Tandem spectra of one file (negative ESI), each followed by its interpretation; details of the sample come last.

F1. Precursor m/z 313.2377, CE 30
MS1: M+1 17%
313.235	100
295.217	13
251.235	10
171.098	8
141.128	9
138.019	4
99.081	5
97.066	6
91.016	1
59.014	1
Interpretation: Tentative composition C18H33O4-. RT = 114 s

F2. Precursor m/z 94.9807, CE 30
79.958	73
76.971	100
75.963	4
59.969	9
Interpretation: Likely inorganic or metal-containing ion. RT = 107 s

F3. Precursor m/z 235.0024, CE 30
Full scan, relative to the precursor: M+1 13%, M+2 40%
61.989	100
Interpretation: Candidate ion formulas, none certain: C6H7N2O6S-, score 0.75. RT = 126 s

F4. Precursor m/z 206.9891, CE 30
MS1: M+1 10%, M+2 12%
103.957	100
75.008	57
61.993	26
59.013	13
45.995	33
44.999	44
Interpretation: Candidate ion formulas, none certain: C5H7N2O3S2-, score 0.75; C6H8O4PS-, score 0.22. Top candidate: [M-H]- of C5H8N2O3S2. If C5H7N2O3S2-: assigned ions: 75.008 C2H3O3-, 59.013 C2H3O2-, 44.999 CHO2-. RT = 116 s

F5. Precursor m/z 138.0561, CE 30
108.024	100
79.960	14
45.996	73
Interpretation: Tentative composition C7H8NO2-. This scan alone may not settle the call. Some main peaks are unassigned, so the spectrum may be mixed. The spectrum may be mixed. RT = 121 s

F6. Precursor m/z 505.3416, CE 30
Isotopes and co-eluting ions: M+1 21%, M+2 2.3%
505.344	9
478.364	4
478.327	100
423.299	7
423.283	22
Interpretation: Candidate ion formulas, none certain: C32H45N2O3-, score 0.26. RT = 120 s

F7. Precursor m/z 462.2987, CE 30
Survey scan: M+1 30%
462.300	100	C23H45NO6P- precursor
401.241	8
196.039	25
148.007	94
140.014	7
120.014	6
78.965	4
70.031	4	C3H4NO-
Interpretation: C23H45NO6P-; most likely C23H46NO6P as [M-H]-. No structure assigned. Class: Glycerophospholipids. This scan alone may not settle the call. RT = 120 s

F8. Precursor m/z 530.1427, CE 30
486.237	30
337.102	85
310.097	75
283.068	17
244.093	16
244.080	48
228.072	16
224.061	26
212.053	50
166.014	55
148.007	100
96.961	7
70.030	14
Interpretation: Candidate ion formulas, none certain: C21H28N3O11S-, score 0.12. Low-mass fragments fit 70.030 C3H4NO-. RT = 121 s

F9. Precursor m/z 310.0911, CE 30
195.036	18
161.046	11	C6H9O5-
121.028	100	C7H5O2-
89.025	20	C3H5O3-
59.015	13	C2H3O2-
Interpretation: Tentative composition C14H16NO7-. The spectrum may be mixed. RT = 109 s.
Candidates for C14H17NO7 [M-H]-, with the chance of each: 43% Dhurrin, N#CC(OC1OC(CO)C(O)C(O)C1O)c1ccc(O)cc1; 4% N#CC(OC1OC(CO)C(O)C(O)C1O)c1cccc(O)c1; 53% not listed

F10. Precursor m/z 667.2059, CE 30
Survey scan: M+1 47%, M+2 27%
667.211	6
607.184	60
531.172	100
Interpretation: Tentative composition C34H35O14-. RT = 120 s

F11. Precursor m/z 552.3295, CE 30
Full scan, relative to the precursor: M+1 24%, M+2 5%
552.331	100	C26H51NO9P- precursor
550.594	1
437.305	2	C22H46O6P-
423.289	12	C21H44O6P-
405.279	3	C21H42O5P-
405.266	2	C24H37O5-
363.120	1
256.245	1
256.234	3
255.230	2	C16H31O2-
254.092	1
253.093	1
177.069	1	C7H14O3P-
78.958	1	O3P-
Interpretation: Likely the lipid PS O-20:0 (C26H52NO9P, [M-H]-). RT = 106 s

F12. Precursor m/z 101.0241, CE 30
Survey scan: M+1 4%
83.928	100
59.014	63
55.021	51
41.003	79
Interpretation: The ion is C4H5O3-. RT = 107 s

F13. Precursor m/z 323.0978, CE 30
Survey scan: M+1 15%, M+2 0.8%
210.988	5
131.035	15	C5H7O4-
124.003	10
113.023	68	C5H5O3-
111.016	22
101.024	100	C4H5O3-
97.026	16
89.020	22
85.029	18	C4H5O2-
83.052	8
83.017	13
73.031	18
71.013	74	C3H3O2-
59.014	46	C2H3O2-
41.002	6	C2HO-
Interpretation: C12H19O10-; most likely C12H20O10 as [M-H]-. No structure assigned. RT = 107 s.
Candidates for C12H20O10 [M-H]-, with the chance of each: 17% OC1C2COC3OC(COC(O2)C(O)C1O)C(O)C(O)C3O; 3% OCC1OC(O)C(O)C(O)C1OC1OC2COC(C2O)C1O; 80% not listed

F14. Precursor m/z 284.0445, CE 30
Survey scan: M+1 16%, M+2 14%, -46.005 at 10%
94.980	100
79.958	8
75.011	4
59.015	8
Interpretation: Candidate ion formulas, none certain: C8H14NO8S-, score 0.26. Low-mass fragments fit 59.015 C2H3O2-. RT = 108 s

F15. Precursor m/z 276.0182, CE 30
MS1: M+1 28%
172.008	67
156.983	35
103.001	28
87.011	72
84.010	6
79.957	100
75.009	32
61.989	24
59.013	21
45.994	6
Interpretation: Low-mass fragments fit 84.010 C3H2NO2-, 75.009 C2H3O3-, 59.013 C2H3O2-. RT = 120 s

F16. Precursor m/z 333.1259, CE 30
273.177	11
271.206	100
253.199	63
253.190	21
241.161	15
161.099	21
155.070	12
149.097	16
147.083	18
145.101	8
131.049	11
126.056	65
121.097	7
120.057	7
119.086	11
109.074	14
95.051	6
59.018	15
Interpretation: Low-mass fragments fit 121.097 C4H13N2O2-, 95.051 C6H7O-. The spectrum may be mixed. RT = 118 s

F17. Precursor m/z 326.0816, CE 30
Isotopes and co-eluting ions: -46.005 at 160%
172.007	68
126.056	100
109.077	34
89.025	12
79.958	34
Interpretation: Candidate ion formulas, none certain: C13H16N3O5S-, score 0.80. If C13H16N3O5S-: fragment formulas: 172.007 C6H6NO3S-, 126.056 C6H8NO2-, 109.077 C6H9N2-, 89.025 C3H5O3-. RT = 123 s

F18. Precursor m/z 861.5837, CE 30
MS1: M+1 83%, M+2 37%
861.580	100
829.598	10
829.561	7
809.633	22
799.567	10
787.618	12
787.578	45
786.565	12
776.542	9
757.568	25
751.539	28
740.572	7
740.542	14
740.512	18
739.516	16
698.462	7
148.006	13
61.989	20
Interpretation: Mass differences fit CH4O to 829.561, C2H2O3 to 787.578. RT = 117 s

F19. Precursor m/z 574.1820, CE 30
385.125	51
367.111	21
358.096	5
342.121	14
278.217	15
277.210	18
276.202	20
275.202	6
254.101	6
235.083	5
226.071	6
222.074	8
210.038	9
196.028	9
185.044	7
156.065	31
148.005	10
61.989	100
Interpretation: Candidate ion formulas, none certain: C28H33NO10P-, score 0.24. The spectrum may be mixed. RT = 107 s

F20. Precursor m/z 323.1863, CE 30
210.989	12
143.032	10
135.083	10
131.034	24	C5H7O4-
129.057	16	C6H9O3-
113.060	12	C6H9O2-
113.024	55	C5H5O3-
111.021	59
101.022	90
97.030	16	C5H5O2-
96.958	16
89.030	13
85.029	14	C4H5O2-
83.047	20
81.035	13	C5H5O-
73.029	47	C3H5O2-
71.014	100	C3H3O2-
59.014	66	C2H3O2-
Interpretation: Tentative composition C18H27O5-. This scan alone may not settle the call. The spectrum may be mixed. RT = 111 s

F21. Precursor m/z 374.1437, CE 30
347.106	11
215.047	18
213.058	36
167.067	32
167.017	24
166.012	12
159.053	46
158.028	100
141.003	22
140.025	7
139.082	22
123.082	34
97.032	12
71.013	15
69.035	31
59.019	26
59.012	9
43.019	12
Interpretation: Low-mass fragments fit 71.013 C3H3O2-, 43.019 C2H3O-. The spectrum may be mixed. RT = 109 s

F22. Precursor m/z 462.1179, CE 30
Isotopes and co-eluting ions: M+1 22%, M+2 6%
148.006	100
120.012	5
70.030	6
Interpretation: Candidate ion formulas, none certain: C17H24N3O10S-, score 0.48. Low-mass fragments fit 70.030 C3H4NO-. RT = 112 s

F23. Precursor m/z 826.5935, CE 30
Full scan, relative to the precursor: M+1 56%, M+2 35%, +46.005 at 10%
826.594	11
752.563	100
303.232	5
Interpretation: The ion is C46H85NO9P-. RT = 113 s

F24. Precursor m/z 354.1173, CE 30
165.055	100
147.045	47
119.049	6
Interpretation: Candidate ion formulas, none certain: C16H20NO8-, score 0.75; C20H17FNO4-, score 0.18. Top candidate: [M-H]- of C16H21NO8. If C16H20NO8-: assigned ions: 165.055 C9H9O3-, 147.045 C9H7O2-, 119.049 C8H7O-. RT = 107 s

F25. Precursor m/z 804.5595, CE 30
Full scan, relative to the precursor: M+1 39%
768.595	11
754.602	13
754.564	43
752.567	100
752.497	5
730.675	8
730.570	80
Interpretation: Tentative composition C46H79NO8P-. RT = 112 s

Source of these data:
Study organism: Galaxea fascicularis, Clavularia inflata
Mass spectrometer: ABI Sciex 6600 TripleTOF
Preparation in this study: Frozen holobiont ground, extracted with methanol/acetonitrile/water (2:2:1), dried, reconstituted in acetonitrile/water; HILIC (BEH Amide) LC-MS/MS on TripleTOF 6600, IDA, positive and negative modes.
Material: whole coral holobiont
Time: 72 h
Treatment: control (27 °C)
Method: HILIC, negative mode
Title: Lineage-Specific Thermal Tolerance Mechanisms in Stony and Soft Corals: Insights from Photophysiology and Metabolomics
